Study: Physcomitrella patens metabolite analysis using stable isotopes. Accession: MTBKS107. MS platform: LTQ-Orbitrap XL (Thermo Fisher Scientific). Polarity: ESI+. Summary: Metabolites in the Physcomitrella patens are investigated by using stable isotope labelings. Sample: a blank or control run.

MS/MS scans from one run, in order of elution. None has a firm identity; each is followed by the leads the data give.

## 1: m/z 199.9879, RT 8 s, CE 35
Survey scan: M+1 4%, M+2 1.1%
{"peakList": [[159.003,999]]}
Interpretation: Likely inorganic or metal-containing ion. This scan alone may not settle the call. Estimated probability 0.78.

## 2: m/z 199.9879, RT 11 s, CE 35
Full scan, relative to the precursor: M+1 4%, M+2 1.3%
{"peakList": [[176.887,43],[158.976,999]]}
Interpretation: Likely inorganic or metal-containing ion. This scan alone may not settle the call. Estimated probability 0.78.

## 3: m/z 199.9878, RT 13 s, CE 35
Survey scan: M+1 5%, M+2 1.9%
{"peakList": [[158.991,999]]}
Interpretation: Likely inorganic or metal-containing ion. This scan alone may not settle the call. Estimated probability 0.78.

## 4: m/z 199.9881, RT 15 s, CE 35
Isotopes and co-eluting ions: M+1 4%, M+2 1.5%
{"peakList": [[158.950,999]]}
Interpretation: Likely inorganic or metal-containing ion. This scan alone may not settle the call. Estimated probability 0.78.

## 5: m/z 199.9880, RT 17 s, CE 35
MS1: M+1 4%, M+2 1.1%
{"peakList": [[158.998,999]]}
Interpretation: Likely inorganic or metal-containing ion. This scan alone may not settle the call. Estimated probability 0.78.

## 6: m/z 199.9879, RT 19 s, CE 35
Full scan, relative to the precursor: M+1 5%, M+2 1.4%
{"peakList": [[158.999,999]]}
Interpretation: Likely inorganic or metal-containing ion. This scan alone may not settle the call. Estimated probability 0.78.

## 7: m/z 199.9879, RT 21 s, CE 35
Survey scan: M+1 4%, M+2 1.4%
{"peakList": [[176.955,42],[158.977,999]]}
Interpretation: Likely inorganic or metal-containing ion. This scan alone may not settle the call. Estimated probability 0.78.

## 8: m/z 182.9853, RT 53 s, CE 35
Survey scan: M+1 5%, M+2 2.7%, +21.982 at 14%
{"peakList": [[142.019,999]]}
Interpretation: Likely inorganic or metal-containing ion. This scan alone may not settle the call. Estimated probability 0.78.

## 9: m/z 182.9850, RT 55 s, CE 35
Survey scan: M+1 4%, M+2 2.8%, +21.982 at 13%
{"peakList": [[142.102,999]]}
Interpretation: Likely inorganic or metal-containing ion. This scan alone may not settle the call. Estimated probability 0.78.

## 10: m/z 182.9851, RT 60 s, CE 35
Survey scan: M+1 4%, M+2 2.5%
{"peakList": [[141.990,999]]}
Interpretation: Likely inorganic or metal-containing ion. This scan alone may not settle the call. Estimated probability 0.78.

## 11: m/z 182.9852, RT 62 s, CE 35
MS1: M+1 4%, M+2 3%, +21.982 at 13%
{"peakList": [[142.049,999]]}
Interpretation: Likely inorganic or metal-containing ion. This scan alone may not settle the call. Estimated probability 0.78.

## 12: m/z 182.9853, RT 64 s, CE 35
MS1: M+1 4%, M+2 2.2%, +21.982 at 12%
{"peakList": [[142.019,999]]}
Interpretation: Likely inorganic or metal-containing ion. This scan alone may not settle the call. Estimated probability 0.78.

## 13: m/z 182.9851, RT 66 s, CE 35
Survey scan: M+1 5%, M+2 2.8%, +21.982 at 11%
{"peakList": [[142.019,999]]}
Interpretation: Likely inorganic or metal-containing ion. This scan alone may not settle the call. Estimated probability 0.78.

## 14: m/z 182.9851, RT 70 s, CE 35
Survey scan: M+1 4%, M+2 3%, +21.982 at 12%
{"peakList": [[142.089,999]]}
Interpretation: Likely inorganic or metal-containing ion. This scan alone may not settle the call. Estimated probability 0.78.

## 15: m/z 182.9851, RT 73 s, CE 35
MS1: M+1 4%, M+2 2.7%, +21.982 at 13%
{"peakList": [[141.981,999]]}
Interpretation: Likely inorganic or metal-containing ion. This scan alone may not settle the call. Estimated probability 0.78.

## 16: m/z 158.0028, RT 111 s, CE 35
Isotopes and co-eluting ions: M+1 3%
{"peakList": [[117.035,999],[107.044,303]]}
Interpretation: Likely inorganic or metal-containing ion. This scan alone may not settle the call. Estimated probability 0.78.

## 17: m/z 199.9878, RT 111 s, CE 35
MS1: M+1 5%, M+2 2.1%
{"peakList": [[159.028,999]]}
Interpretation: Likely inorganic or metal-containing ion. This scan alone may not settle the call. Estimated probability 0.78.

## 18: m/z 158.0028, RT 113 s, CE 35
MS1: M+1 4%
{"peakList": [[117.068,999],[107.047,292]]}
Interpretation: Likely inorganic or metal-containing ion. This scan alone may not settle the call. Estimated probability 0.78.

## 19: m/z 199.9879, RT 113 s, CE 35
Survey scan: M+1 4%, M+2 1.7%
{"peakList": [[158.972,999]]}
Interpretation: Likely inorganic or metal-containing ion. This scan alone may not settle the call. Estimated probability 0.78.

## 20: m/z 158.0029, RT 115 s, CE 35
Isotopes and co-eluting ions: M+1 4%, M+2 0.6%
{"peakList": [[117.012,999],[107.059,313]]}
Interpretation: Likely inorganic or metal-containing ion. This scan alone may not settle the call. Estimated probability 0.78.

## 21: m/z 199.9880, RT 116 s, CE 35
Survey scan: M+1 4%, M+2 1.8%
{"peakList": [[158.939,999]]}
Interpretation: Likely inorganic or metal-containing ion. This scan alone may not settle the call. Estimated probability 0.78.

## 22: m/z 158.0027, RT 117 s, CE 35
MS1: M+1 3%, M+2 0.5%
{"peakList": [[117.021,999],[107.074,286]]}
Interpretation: Likely inorganic or metal-containing ion. This scan alone may not settle the call. Estimated probability 0.78.
